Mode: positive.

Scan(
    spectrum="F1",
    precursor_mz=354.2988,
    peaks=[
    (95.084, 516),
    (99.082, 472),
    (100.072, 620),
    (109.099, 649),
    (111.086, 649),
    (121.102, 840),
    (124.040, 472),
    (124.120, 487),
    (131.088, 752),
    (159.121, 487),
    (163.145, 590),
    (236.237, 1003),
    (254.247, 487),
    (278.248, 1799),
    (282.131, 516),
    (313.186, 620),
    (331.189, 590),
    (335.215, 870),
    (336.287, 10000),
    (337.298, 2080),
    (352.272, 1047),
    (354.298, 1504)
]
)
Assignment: Best ion formula, uncertain: C21H40NO3+. Confidence 0.85. Observed at 5.1 min.
Annotated peaks: 124.040: C6H6NO2+; 236.237: C16H30N+ loss of C5H10O3; 254.247: C16H32NO+ loss of C5H8O2; 278.248: C18H32NO+ loss of C3H8O2; 336.287: C21H38NO2+ loss of H2O; 354.298: C21H40NO3+ precursor

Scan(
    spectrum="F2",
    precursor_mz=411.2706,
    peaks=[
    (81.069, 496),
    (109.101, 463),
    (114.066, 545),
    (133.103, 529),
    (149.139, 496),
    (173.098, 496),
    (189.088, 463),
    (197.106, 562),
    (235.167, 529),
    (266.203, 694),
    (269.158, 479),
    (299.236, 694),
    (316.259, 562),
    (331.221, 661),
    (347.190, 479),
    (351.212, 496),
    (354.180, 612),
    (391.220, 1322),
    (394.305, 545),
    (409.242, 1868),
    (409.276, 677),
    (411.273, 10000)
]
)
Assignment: Low-mass fragments fit 149.139 C5H17N4O+, 109.101 C8H13+, 81.069 C6H9+. No confident formula. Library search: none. Observed at 4.8 min.

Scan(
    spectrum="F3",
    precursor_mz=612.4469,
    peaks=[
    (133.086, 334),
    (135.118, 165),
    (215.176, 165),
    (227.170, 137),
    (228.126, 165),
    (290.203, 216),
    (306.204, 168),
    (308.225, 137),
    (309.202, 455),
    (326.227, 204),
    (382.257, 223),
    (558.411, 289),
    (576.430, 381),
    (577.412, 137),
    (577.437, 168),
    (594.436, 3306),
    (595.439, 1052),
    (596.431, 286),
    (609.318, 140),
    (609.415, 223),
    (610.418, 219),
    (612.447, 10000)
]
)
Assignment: Ion C34H62NO8+, likely [M+H]+ of C34H61NO8; structure open. A better scan would help confirm this. Confidence 0.73. Observed at 5.6 min.
Annotated peaks: 306.204: C18H28NO3+; 382.257: C21H36NO5+; 558.411: C34H56NO5+ loss of 3 H2O; 594.436: C34H60NO7+ loss of H2O; 612.447: C34H62NO8+ precursor

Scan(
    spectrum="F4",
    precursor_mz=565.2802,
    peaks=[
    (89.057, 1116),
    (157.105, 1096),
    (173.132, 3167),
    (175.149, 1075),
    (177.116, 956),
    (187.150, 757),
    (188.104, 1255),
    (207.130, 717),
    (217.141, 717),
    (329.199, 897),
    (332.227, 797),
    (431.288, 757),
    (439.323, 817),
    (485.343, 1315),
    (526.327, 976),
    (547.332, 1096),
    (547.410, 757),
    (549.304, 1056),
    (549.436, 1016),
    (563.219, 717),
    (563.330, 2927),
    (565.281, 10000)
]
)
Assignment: Low-mass fragments fit 173.132 C13H17+. No confident formula. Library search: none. Observed at 4.6 min.

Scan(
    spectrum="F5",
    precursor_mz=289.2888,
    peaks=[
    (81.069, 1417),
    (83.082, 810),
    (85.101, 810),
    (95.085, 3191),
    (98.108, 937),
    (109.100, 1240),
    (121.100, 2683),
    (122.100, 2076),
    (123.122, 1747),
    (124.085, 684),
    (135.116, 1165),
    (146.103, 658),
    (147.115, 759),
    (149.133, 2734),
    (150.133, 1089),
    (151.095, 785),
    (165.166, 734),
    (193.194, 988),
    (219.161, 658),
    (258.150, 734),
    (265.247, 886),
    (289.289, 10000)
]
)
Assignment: Ion formula C21H37+; adduct and structure open. Observed at 7.1 min.

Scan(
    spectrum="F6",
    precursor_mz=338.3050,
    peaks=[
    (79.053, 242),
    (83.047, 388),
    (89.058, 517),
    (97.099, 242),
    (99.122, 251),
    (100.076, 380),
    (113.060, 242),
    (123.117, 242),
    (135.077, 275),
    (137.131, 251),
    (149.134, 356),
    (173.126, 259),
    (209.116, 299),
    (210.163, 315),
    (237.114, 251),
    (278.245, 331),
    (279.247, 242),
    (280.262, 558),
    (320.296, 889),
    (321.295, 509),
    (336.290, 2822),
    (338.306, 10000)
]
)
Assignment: Ion formula C21H40NO2+; adduct and structure open. A better scan would help confirm this. Observed at 6.0 min.

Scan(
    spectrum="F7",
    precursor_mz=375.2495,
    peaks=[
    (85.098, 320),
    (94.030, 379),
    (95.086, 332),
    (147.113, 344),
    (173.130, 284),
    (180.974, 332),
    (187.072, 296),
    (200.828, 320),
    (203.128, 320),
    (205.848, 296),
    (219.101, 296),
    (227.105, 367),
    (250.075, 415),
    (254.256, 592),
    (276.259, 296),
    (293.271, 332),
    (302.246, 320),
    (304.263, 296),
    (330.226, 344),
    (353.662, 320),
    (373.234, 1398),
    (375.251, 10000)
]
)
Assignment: Losses from the precursor: CH3NO to 330.226. Low-mass fragments fit 95.086 C7H11+. No confident formula. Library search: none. Observed at 5.6 min.

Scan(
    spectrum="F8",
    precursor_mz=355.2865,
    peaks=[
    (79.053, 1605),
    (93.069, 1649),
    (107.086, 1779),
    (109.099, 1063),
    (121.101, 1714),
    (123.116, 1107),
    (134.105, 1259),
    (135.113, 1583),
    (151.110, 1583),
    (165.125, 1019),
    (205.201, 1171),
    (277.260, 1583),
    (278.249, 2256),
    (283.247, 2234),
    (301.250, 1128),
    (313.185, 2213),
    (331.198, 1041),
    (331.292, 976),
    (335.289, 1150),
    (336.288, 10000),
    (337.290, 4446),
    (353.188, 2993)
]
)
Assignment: Low-mass fragments fit 123.116 C9H15+, 121.101 C9H13+, 107.086 C8H11+, 93.069 C7H9+, 79.053 C6H7+. No confident formula. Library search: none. Observed at 5.6 min.

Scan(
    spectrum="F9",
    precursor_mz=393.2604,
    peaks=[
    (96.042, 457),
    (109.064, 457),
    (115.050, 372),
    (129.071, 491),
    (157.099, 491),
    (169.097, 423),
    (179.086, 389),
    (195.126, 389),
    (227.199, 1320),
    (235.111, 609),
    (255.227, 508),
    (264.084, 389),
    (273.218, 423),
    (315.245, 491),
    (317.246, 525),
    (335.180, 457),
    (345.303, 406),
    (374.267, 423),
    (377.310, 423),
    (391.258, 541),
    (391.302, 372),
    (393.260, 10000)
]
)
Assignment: Low-mass fragments fit 115.050 C4H7N2O2+. No confident formula. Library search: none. Observed at 7.0 min.

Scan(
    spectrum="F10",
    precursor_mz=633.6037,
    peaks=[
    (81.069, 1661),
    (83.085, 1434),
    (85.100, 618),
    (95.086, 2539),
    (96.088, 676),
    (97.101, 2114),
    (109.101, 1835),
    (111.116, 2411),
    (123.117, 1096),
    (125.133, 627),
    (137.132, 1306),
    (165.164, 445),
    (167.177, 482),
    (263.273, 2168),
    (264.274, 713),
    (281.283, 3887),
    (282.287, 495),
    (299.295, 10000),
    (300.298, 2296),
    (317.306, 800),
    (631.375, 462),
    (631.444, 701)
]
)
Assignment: Low-mass fragments fit 137.132 C10H17+, 123.117 C9H15+, 111.116 C8H15+, 109.101 C8H13+, 97.101 C7H13+, 85.100 C6H13+, 83.085 C6H11+, 81.069 C6H9+. No confident formula. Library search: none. Observed at 7.0 min.

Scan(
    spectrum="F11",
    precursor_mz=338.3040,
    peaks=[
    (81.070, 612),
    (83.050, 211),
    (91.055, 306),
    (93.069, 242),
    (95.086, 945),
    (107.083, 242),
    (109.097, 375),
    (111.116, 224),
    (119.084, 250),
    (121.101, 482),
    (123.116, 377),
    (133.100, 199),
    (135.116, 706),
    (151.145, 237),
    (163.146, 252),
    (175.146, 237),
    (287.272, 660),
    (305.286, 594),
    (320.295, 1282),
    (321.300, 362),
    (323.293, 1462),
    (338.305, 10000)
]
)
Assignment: Ion C21H40NO2+, likely [M+H]+ of C21H39NO2; structure open. Confidence 0.79. Observed at 6.8 min.
Annotated peaks: 81.070: C6H9+; 91.055: C7H7+; 93.069: C7H9+; 95.086: C7H11+; 111.116: C8H15+; 121.101: C9H13+; 123.116: C9H15+; 133.100: C10H13+; 135.116: C10H15+; 163.146: C12H19+ loss of C9H21NO2; 175.146: C13H19+ loss of C8H21NO2; 320.295: C21H38NO+ loss of H2O; 338.305: C21H40NO2+ precursor

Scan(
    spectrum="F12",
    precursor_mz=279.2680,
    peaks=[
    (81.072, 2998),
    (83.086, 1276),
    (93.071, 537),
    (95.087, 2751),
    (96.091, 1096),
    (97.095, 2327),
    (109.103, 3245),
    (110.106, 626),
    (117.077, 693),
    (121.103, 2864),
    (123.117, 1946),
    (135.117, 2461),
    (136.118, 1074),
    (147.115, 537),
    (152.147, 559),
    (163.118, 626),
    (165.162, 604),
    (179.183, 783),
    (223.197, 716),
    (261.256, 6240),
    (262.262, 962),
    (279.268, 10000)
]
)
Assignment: Ion formula C19H35O+; adduct and structure open. A better scan would help confirm this. Observed at 6.6 min.

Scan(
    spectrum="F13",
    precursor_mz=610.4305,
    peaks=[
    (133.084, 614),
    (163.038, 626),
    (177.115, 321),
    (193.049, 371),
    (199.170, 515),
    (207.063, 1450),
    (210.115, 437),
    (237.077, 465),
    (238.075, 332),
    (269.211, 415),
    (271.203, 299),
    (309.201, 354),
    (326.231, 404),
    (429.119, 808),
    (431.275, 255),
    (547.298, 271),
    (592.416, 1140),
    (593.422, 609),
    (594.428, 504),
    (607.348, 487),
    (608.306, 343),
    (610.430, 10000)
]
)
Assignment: Losses from the precursor: H2O to 592.416. No confident formula. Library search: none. Observed at 5.8 min.

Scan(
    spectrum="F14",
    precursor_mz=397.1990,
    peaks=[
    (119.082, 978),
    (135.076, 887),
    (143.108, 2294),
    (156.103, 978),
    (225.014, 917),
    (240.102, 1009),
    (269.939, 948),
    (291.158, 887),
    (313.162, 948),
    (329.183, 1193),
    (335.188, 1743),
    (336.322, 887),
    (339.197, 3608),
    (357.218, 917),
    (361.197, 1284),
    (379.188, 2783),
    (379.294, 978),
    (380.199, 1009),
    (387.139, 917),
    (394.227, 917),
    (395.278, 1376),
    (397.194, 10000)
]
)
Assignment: Ion formula C22H30NaO5+; adduct and structure open. This ion alone may not settle the call. Observed at 4.2 min.

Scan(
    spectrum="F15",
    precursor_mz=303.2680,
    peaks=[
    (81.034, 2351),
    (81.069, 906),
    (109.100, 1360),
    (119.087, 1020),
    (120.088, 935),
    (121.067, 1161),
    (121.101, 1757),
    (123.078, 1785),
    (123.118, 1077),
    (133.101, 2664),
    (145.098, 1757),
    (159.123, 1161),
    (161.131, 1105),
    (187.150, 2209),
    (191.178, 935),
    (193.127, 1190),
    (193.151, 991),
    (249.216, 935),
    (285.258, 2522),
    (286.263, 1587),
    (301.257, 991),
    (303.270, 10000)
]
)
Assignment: Losses from the precursor: H2O to 285.258. Formula candidates: C21H35O+ (score 0.85, explains 35%). Assuming C21H35O+: fragments: 285.258 C21H33+, 191.178 C14H23+, 133.101 C10H13+, 121.101 C9H13+, 81.069 C6H9+, 81.034 C5H5O+. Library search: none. Observed at 5.4 min.

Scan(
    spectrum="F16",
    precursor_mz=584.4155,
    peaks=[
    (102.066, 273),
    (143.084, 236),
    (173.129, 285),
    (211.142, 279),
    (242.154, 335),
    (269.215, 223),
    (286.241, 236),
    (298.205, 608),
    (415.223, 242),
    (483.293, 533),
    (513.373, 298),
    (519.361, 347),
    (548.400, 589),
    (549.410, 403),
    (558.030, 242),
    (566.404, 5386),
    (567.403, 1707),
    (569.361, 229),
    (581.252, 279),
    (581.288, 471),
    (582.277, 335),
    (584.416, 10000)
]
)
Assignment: Best ion formula, uncertain: C32H58NO8+. Confidence 0.84. Observed at 5.2 min.
Ranked candidates for C32H57NO8 [M+H]+: COC1CC2CC(O)CCC2(C)C2CCC3(C)C(C(C)CCC(=O)N(C)CC(O)C(O)C(O)C(O)CO)CCC3C12 0.10; CC1CCC(OC(O)CC2CC(N(C)C)C3CC4CC5CC(C)C(C(C)O)C(O)C5(O)C(O)C4C(O)C3C2O)CC1 0.09; not listed 0.81
Annotated peaks: 143.084: C11H11+; 242.154: C16H20NO+; 483.293: C26H43O8+ loss of C6H15N; 566.404: C32H56NO7+ loss of H2O; 584.416: C32H58NO8+ precursor

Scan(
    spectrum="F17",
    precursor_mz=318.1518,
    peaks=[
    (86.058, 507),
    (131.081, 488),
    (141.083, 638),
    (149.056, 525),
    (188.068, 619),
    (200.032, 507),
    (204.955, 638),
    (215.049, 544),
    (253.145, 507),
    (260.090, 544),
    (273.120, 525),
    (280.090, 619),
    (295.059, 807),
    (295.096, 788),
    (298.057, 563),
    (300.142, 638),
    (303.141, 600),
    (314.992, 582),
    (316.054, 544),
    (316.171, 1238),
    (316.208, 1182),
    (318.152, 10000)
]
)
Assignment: Low-mass fragments fit 131.081 C5H11N2O2+. No confident formula. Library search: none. Observed at 2.3 min.

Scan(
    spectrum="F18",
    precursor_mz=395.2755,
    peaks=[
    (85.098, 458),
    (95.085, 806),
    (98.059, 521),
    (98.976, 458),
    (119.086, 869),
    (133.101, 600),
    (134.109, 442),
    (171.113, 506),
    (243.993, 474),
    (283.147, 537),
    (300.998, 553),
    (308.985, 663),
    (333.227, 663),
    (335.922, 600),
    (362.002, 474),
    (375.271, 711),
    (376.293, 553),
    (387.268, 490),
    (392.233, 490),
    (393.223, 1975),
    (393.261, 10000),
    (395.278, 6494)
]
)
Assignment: Low-mass fragments fit 133.101 C10H13+, 95.085 C7H11+. No confident formula. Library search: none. Observed at 4.8 min.

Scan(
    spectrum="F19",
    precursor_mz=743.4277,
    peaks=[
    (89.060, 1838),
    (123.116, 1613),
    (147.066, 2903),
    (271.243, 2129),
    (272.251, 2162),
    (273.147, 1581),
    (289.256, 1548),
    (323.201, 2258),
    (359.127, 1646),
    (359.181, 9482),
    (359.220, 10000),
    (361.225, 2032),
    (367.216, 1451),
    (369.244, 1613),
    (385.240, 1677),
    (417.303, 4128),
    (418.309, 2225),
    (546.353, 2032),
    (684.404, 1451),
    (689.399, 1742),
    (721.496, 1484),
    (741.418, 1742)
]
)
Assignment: Low-mass fragments fit 123.116 C9H15+, 89.060 C4H9O2+. Possible markers: 89.060 (polyethylene glycol unit). No confident formula. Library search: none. Observed at 4.7 min.

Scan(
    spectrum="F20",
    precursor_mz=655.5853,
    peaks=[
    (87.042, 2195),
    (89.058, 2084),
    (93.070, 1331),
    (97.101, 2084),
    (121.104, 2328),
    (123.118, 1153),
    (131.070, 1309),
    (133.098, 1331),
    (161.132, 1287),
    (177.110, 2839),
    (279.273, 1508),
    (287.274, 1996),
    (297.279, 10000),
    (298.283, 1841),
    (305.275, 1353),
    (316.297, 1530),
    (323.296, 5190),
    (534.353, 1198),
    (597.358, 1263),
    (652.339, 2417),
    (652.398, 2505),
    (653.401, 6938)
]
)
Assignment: Low-mass fragments fit 161.132 C12H17+, 131.070 C6H11O3+, 97.101 C7H13+, 93.070 C7H9+, 89.058 C4H9O2+. Possible markers: 89.058 (polyethylene glycol unit). No confident formula. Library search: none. Observed at 6.8 min.

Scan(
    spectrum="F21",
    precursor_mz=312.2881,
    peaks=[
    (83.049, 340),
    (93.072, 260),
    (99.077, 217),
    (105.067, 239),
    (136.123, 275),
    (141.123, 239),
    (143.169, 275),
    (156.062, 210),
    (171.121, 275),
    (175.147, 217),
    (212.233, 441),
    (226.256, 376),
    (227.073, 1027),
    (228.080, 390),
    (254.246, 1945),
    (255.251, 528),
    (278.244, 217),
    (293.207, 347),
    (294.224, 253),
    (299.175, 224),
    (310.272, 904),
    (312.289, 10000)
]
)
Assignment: Best ion formula, uncertain: C19H38NO2+. A better scan would help confirm this. Observed at 5.6 min.

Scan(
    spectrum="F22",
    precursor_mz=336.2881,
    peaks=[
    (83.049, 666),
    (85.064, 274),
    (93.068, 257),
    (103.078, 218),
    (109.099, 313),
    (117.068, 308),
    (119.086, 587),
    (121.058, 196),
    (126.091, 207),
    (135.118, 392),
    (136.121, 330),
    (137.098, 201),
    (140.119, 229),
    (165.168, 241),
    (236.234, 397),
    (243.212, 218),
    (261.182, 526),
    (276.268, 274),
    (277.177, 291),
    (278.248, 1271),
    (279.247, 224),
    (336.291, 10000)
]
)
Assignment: Best ion formula, uncertain: C21H38NO2+. A better scan would help confirm this. Observed at 5.4 min.

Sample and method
Organism or sample type: Homo sapiens
Acquired on: maXis
Study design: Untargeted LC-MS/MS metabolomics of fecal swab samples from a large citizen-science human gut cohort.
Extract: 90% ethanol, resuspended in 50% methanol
Material: feces
Clinical group: unhealthy (not otherwise specified)
Data set: AmericanGut3K dataset
